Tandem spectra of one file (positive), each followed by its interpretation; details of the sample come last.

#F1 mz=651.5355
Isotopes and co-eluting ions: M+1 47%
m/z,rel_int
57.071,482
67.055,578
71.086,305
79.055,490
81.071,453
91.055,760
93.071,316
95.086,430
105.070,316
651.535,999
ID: Tentative composition C43H71O4+. RT = 6.2 min Collision energy 40.
Peak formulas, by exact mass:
  m/z 57.071 C4H9+
  m/z 67.055 C5H7+
  m/z 71.086 C5H11+
  m/z 79.055 C6H7+
  m/z 81.071 C6H9+
  m/z 91.055 C7H7+
  m/z 93.071 C7H9+
  m/z 95.086 C7H11+
  m/z 105.070 C8H9+
  m/z 651.535 C43H71O4+ (precursor)

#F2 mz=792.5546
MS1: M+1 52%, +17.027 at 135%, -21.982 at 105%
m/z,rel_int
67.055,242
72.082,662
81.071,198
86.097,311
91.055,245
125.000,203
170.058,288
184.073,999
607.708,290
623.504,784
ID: C45H79NO8P+; most likely C45H78NO8P as [M+H]+. No structure assigned. Class: Glycerophospholipids. Confidence 0.99. RT = 6.2 min Collision energy 40.
Peak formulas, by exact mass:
  m/z 67.055 C5H7+
  m/z 72.082 C4H10N+
  m/z 81.071 C6H9+
  m/z 86.097 C5H12N+
  m/z 91.055 C7H7+
  m/z 125.000 C2H6O4P+
  m/z 170.058 C4H13NO4P+
  m/z 184.073 C5H15NO4P+
  m/z 623.504 C34H72O7P+
Possible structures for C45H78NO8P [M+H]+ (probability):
  PE-NMe2(22:6(4Z,7Z,10Z,13Z,16Z,19Z)/16:0), CCC=CCC=CCC=CCC=CCC=CCC=CCCC(=O)OCC(COP(=O)(O)OCCN(C)C)OC(=O)CCCCCCCCCCCCCCC: 0.19
  PE-NMe2(16:0/22:6(4Z,7Z,10Z,13Z,16Z,19Z)), CCC=CCC=CCC=CCC=CCC=CCC=CCCC(=O)OC(COC(=O)CCCCCCCCCCCCCCC)COP(=O)(O)OCCN(C)C: 0.14
  PE-NMe2(18:3(6Z,9Z,12Z)/20:3(5Z,8Z,11Z)), CCCCCC=CCC=CCC=CCCCCC(=O)OCC(COP(=O)(O)OCCN(C)C)OC(=O)CCCC=CCC=CCC=CCCCCCCCC: 0.06
  PE-NMe2(20:3(5Z,8Z,11Z)/18:3(6Z,9Z,12Z)), CCCCCC=CCC=CCC=CCCCCC(=O)OC(COC(=O)CCCC=CCC=CCC=CCCCCCCCC)COP(=O)(O)OCCN(C)C: 0.05
  something else: 0.56

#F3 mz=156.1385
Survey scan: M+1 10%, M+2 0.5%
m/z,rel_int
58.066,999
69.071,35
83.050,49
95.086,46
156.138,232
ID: Likely Triacetonamine, CC1(C)CC(=O)CC(C)(C)N1 (C9H17NO, [M+H]+). Confidence 0.85. RT = 6.2 min Collision energy 40.
Peak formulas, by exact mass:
  m/z 58.066 C3H8N+ (C6H10O lost)
  m/z 83.050 C5H7O+ (C4H11N lost)
  m/z 95.086 C7H11+ (C2H7NO lost)
  m/z 156.138 C9H18NO+ (precursor)
Possible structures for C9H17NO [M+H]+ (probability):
  Triacetonamine, CC1(C)CC(=O)CC(C)(C)N1: 0.85
  something else: 0.15

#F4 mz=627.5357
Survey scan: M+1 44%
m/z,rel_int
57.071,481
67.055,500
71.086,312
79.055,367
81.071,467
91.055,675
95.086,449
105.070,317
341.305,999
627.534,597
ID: Tentative composition C41H71O4+. Confidence 0.51. RT = 6.2 min Collision energy 40.
Peak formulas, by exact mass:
  m/z 57.071 C4H9+
  m/z 67.055 C5H7+
  m/z 71.086 C5H11+
  m/z 79.055 C6H7+
  m/z 81.071 C6H9+
  m/z 91.055 C7H7+
  m/z 95.086 C7H11+
  m/z 105.070 C8H9+
  m/z 627.534 C41H71O4+ (precursor)

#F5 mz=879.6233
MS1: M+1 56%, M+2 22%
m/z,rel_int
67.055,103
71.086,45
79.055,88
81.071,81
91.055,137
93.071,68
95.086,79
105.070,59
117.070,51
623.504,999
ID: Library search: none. No confident formula. Small ions: 117.070 C9H9+, 105.070 C8H9+, 95.086 C7H11+, 93.071 C7H9+, 91.055 C7H7+, 81.071 C6H9+, 79.055 C6H7+, 67.055 C5H7+. RT = 6.2 min Collision energy 40.

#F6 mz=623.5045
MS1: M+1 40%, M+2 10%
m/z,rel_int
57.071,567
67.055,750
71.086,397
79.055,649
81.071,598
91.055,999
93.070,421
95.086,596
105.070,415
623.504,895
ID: Tentative composition C41H67O4+. RT = 6.2 min Collision energy 40.
Peak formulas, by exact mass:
  m/z 57.071 C4H9+
  m/z 67.055 C5H7+
  m/z 71.086 C5H11+
  m/z 79.055 C6H7+
  m/z 81.071 C6H9+
  m/z 91.055 C7H7+
  m/z 93.070 C7H9+
  m/z 95.086 C7H11+
  m/z 105.070 C8H9+
  m/z 623.504 C41H67O4+ (precursor)

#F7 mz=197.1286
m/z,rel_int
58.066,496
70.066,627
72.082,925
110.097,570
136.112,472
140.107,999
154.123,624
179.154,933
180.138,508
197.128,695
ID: C10H17N2O2+; most likely C10H16N2O2 as [M+H]+. No structure assigned. Confidence 0.73. The spectrum may be mixed. RT = 6.2 min Collision energy 40.
Peak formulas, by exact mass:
  m/z 58.066 C3H8N+
  m/z 70.066 C4H8N+
  m/z 72.082 C4H10N+
  m/z 110.097 C7H12N+ (C3H5NO2 lost)
  m/z 136.112 C9H14N+ (CH3NO2 lost)
  m/z 140.107 C8H14NO+ (C2H3NO lost)
  m/z 154.123 C9H16NO+ (HNCO lost)
  m/z 197.128 C10H17N2O2+ (precursor)

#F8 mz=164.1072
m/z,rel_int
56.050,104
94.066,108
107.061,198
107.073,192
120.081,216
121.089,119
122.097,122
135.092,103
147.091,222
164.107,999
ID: Composition C10H14NO+; not identified further. Confidence 0.92. The spectrum may be mixed. RT = 6.2 min Collision energy 40.
Peak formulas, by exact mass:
  m/z 56.050 C3H6N+
  m/z 94.066 C6H8N+ (C4H6O lost)
  m/z 107.073 C7H9N+•
  m/z 121.089 C8H11N+•
  m/z 164.107 C10H14NO+ (precursor)

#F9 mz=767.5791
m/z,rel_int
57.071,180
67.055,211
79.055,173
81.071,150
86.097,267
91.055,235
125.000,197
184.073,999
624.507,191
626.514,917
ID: Composition C44H81NO7P+; not identified further. Class: Glycerophospholipids. The selected precursor is its M+1 isotope peak. Confidence 0.97. The spectrum may be mixed. RT = 6.2 min Collision energy 40.

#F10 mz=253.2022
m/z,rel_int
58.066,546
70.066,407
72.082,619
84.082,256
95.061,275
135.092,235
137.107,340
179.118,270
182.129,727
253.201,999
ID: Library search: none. No confident formula. Small ions: 95.061 C5H7N2+, 84.082 C5H10N+, 72.082 C4H10N+, 70.066 C4H8N+. Often a marker: 84.082 (lysine or pipecolate immonium), 70.066 (proline immonium); isomers are possible. The spectrum may be mixed. RT = 6.2 min Collision energy 40.

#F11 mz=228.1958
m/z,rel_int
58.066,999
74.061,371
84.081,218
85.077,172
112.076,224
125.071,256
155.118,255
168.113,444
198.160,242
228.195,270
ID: Tentative composition C13H26NO2+. The spectrum may be mixed. RT = 6.2 min Collision energy 40.

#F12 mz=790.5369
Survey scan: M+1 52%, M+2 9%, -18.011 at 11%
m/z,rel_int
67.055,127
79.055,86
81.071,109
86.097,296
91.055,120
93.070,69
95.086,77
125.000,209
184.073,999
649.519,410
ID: Tentative composition C45H77NO8P+. Class: Glycerophospholipids. Confidence 0.86. RT = 6.3 min Collision energy 40.
Peak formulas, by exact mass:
  m/z 67.055 C5H7+
  m/z 79.055 C6H7+
  m/z 81.071 C6H9+
  m/z 86.097 C5H12N+
  m/z 91.055 C7H7+
  m/z 93.070 C7H9+
  m/z 95.086 C7H11+
  m/z 125.000 C2H6O4P+
  m/z 184.073 C5H15NO4P+

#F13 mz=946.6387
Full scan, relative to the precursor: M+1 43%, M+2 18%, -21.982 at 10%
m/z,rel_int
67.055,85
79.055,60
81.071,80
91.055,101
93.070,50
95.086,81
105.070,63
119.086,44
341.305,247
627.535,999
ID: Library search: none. No confident formula. Small ions: 105.070 C8H9+, 95.086 C7H11+, 91.055 C7H7+, 81.071 C6H9+, 79.055 C6H7+, 67.055 C5H7+. RT = 6.3 min Collision energy 40.

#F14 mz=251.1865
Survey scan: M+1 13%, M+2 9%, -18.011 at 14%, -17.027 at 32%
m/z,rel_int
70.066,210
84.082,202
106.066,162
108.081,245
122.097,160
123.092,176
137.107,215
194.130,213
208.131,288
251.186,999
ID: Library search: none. No confident formula. Small ions: 123.092 C7H11N2+, 108.081 C7H10N+, 106.066 C7H8N+, 84.082 C5H10N+, 70.066 C4H8N+. Often a marker: 84.082 (lysine or pipecolate immonium), 70.066 (proline immonium); isomers are possible. RT = 6.3 min Collision energy 40.

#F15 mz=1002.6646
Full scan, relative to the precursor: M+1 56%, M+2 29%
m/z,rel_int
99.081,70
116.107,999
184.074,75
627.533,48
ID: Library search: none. No confident formula. Small ions: 116.107 C6H14NO+, 99.081 C6H11O+. RT = 6.3 min Collision energy 40.

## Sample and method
Sample origin: Mus musculus
Mass spectrometer: Thermo Q Exactive Plus Orbitrap
Sample metadata: method: positive ion mode, reversed phase C18; time: 8 weeks post-surgery; genotype: Fgf21 floxed control (wild type); treatment: transverse aortic constriction; material: heart
Data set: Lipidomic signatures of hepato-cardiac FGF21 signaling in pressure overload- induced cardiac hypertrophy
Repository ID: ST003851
